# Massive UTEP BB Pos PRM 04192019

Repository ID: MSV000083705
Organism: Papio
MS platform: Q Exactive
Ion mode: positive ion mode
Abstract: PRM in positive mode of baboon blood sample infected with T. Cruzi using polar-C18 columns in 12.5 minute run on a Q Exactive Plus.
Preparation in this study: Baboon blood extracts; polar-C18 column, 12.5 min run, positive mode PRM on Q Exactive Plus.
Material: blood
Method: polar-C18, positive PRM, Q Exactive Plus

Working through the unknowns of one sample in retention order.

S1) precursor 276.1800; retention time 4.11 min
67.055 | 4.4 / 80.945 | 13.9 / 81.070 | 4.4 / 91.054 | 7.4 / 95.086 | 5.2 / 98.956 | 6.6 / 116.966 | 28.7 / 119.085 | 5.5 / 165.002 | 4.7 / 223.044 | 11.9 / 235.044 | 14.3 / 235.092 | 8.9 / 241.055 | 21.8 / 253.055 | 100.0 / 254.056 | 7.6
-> By mass alone: 95.086 C7H11+, 91.054 C7H7+. Formula: undetermined. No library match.

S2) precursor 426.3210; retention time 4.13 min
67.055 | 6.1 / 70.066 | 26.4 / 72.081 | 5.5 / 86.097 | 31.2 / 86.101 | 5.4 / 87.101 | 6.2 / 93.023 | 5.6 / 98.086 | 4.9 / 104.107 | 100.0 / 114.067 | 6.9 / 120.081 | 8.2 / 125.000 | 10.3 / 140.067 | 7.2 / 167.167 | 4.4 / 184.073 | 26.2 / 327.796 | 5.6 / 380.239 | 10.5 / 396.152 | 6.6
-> By mass alone: 120.081 C8H10N+, 104.107 C5H14NO+, 86.097 C5H12N+, 72.081 C4H10N+, 70.066 C4H8N+, 67.055 C5H7+. Often a marker: 104.107 (choline), 70.066 (proline immonium); isomers are possible. Ranked ion formulas (unconfirmed): C24H44NO5+ (score 0.41, explains 62%). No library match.

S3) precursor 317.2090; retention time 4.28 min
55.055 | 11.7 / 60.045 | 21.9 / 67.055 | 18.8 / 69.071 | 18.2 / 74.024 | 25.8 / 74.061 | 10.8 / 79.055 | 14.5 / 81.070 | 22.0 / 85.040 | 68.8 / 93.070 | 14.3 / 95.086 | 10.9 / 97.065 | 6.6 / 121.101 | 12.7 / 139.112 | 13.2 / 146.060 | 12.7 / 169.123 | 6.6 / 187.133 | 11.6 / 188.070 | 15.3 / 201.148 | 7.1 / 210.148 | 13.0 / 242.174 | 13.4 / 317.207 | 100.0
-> By mass alone: 95.086 C7H11+, 93.070 C7H9+, 85.040 C3H5N2O+, 81.070 C6H9+, 79.055 C6H7+, 74.061 C3H8NO+, 74.024 C2H4NO2+, 69.071 C5H9+, 67.055 C5H7+, 60.045 C2H6NO+, 55.055 C4H7+. Formula: undetermined. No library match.

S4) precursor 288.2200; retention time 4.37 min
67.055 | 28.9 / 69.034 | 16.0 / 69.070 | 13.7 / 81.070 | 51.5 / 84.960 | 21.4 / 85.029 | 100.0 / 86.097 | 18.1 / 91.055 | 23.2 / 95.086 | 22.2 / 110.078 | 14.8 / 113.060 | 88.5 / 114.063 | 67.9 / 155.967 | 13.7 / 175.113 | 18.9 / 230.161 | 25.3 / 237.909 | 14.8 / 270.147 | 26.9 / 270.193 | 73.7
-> By mass alone: 95.086 C7H11+, 86.097 C5H12N+, 85.029 C4H5O2+, 81.070 C6H9+, 69.070 C5H9+, 67.055 C5H7+. Often a marker: 86.097 (leucine or isoleucine immonium); isomers are possible. Formula: undetermined. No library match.

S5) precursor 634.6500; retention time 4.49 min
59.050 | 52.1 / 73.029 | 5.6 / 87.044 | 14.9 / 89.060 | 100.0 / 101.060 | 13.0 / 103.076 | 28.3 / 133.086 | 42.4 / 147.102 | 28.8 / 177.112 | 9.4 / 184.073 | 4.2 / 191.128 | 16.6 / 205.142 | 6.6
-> By mass alone: 89.060 C4H9O2+, 87.044 C4H7O2+, 73.029 C3H5O2+, 59.050 C3H7O+. Often a marker: 89.060 (polyethylene glycol unit); isomers are possible. Formula: undetermined. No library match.

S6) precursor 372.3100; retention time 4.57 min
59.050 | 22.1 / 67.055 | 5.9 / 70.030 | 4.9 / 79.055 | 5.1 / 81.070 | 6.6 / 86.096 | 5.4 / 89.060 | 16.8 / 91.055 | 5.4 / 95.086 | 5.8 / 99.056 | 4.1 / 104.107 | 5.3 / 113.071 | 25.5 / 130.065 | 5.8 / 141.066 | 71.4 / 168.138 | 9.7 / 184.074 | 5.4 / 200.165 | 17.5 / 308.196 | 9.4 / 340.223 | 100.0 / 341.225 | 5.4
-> Tentative composition C21H42NO4+. A better scan would help confirm this.

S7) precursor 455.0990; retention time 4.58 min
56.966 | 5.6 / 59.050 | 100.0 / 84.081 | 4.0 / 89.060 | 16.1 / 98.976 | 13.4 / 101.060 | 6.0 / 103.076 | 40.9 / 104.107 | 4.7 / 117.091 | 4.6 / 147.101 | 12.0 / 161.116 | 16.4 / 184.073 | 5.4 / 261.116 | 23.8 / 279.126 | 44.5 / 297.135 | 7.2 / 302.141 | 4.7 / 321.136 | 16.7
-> By mass alone: 89.060 C4H9O2+, 59.050 C3H7O+. Often a marker: 89.060 (polyethylene glycol unit); isomers are possible. Formula: undetermined. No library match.

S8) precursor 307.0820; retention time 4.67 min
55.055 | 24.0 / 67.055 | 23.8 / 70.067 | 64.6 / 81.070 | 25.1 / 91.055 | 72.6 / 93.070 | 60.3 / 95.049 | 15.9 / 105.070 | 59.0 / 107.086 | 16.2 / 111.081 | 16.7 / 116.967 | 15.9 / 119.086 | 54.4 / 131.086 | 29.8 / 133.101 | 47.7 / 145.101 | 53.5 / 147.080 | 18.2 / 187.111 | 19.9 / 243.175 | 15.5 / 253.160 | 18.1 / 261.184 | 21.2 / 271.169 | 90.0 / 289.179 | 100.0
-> By mass alone: 131.086 C10H11+, 119.086 C9H11+, 105.070 C8H9+, 93.070 C7H9+, 91.055 C7H7+, 81.070 C6H9+, 67.055 C5H7+, 55.055 C4H7+. Often a marker: 91.055 (benzyl or tropylium); isomers are possible. Formula: undetermined. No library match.
